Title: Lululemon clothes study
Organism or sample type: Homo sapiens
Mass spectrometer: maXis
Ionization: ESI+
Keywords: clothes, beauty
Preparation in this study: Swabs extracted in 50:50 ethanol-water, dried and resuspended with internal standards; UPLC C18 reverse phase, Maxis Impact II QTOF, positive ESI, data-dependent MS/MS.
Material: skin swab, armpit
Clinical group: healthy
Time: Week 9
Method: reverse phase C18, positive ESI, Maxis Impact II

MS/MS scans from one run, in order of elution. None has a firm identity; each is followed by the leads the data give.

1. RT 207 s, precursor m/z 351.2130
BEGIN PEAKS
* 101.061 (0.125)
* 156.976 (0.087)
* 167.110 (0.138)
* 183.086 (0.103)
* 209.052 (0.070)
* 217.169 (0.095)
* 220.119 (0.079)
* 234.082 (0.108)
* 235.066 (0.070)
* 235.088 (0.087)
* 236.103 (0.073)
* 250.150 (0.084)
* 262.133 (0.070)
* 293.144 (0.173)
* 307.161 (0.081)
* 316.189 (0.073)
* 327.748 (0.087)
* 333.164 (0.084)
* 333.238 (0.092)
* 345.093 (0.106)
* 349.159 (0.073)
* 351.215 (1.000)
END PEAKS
Best ion formula, uncertain: C20H31O5+. This scan alone may not settle the call.

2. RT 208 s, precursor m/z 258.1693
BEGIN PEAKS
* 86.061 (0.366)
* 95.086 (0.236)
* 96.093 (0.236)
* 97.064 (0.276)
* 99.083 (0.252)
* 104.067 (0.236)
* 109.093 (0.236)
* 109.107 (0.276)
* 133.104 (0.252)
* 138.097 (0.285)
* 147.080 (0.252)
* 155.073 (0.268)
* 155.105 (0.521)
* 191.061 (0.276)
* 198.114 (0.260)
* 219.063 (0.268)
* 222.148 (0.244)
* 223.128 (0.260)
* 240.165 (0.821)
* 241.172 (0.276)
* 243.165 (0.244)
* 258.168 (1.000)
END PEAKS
Best ion formula, uncertain: C13H24NO4+. This scan alone may not settle the call.

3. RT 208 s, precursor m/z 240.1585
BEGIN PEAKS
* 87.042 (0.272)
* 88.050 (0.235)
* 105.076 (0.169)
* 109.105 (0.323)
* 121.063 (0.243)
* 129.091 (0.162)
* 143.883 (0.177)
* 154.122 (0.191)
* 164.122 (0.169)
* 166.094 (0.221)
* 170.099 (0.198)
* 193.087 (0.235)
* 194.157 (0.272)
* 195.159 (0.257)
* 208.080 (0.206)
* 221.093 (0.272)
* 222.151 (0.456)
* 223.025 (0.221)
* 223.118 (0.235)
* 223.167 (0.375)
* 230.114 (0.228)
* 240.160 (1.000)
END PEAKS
Best ion formula, uncertain: C13H22NO3+. Some main peaks are unassigned, so the spectrum may be mixed.

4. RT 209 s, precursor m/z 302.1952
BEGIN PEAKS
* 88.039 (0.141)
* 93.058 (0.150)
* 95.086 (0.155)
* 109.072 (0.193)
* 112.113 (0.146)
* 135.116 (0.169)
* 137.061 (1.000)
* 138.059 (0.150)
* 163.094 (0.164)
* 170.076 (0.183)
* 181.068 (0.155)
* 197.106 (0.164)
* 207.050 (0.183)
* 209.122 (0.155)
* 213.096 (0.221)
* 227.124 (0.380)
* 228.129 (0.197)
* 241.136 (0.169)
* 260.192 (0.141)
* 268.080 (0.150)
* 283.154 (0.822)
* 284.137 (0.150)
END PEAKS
Best ion formula, uncertain: C15H28NO5+. This scan alone may not settle the call. Some main peaks are unassigned, so the spectrum may be mixed.

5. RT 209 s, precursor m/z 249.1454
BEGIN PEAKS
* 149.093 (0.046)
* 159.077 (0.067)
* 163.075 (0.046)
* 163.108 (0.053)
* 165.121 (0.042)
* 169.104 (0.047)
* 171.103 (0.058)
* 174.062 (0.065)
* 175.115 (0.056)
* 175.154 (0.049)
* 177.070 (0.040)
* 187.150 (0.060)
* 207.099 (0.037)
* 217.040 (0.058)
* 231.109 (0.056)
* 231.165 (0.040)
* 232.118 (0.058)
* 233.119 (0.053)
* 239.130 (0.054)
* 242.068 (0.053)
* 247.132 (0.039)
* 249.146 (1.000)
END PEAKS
Composition C13H22NaO3+; not identified further. This ion alone may not settle the call.

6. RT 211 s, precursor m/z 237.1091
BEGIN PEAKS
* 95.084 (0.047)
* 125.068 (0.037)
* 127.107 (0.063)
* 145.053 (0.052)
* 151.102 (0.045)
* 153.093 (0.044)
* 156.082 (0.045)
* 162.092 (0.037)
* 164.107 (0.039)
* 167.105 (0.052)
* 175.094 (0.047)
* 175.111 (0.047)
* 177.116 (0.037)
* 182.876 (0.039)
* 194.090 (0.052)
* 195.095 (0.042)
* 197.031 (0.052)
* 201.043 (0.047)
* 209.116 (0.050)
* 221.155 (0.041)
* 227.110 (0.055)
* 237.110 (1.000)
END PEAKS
Best ion formula, uncertain: C11H18NaO4+. This ion alone may not settle the call.

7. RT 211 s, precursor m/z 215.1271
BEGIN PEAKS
* 95.088 (0.121)
* 99.044 (0.205) [C5H7O2+]
* 107.052 (0.295)
* 107.089 (0.205)
* 123.082 (0.470) [C8H11O+ (C3H8O3 lost)]
* 133.064 (0.189) [C9H9O+ (C2H10O3 lost)]
* 151.077 (1.000) [C9H11O2+ (C2H8O2 lost)]
* 152.081 (0.189)
* 160.085 (0.227)
* 169.083 (0.182)
* 170.094 (0.197)
* 173.088 (0.220)
* 179.106 (0.167) [C11H15O2+ (2 H2O lost)]
* 187.082 (0.182)
* 187.101 (0.205)
* 194.087 (0.167)
* 197.117 (0.492) [C11H17O3+ (H2O lost)]
* 197.170 (0.144)
* 198.114 (0.220)
* 209.073 (0.159)
* 213.059 (0.197)
* 215.129 (0.492) [C11H19O4+ (precursor)]
END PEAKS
Best ion formula, uncertain: C11H19O4+.
Ranked candidates for C11H18O4 [M+H]+: CCOC1CC2CCC(C)(O)C2C(=O)O1, p=37%; none of these, p=63%

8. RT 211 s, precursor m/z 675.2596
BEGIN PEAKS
* 137.060 (0.081) [C8H9O2+]
* 151.039 (1.000) [C8H7O3+]
* 152.043 (0.092)
* 169.049 (0.262) [C8H9O4+]
* 170.054 (0.075)
* 181.050 (0.306) [C9H9O4+]
* 181.085 (0.031)
* 182.054 (0.046)
* 199.059 (0.112) [C9H11O5+]
* 277.070 (0.035)
* 295.082 (0.079) [C14H15O7+]
* 313.038 (0.032)
* 313.092 (0.999) [C14H17O8+]
* 314.095 (0.156)
* 315.100 (0.036)
* 325.091 (0.060) [C15H17O8+]
* 327.160 (0.136) [C20H23O4+]
* 328.165 (0.032)
* 331.153 (0.066) [C19H23O5+]
* 343.101 (0.128) [C15H19O9+]
* 345.168 (0.102) [C20H25O5+]
* 435.184 (0.031)
END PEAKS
Tentatively COc1cc(CC(CO)C(CO)Cc2ccc(OC3OC(COC(=O)c4ccc(O)c(OC)c4)C(O)C(O)C3O)c(OC)c2)ccc1O or a related isomer (C34H42O14, [M+H]+). Class: Lignan glycosides.
Ranked candidates for C34H42O14 [M+H]+: COc1cc(CC(CO)C(CO)Cc2ccc(OC3OC(COC(=O)c4ccc(O)c(OC)c4)C(O)C(O)C3O)c(OC)c2)ccc1O, p=57%; none of these, p=43%
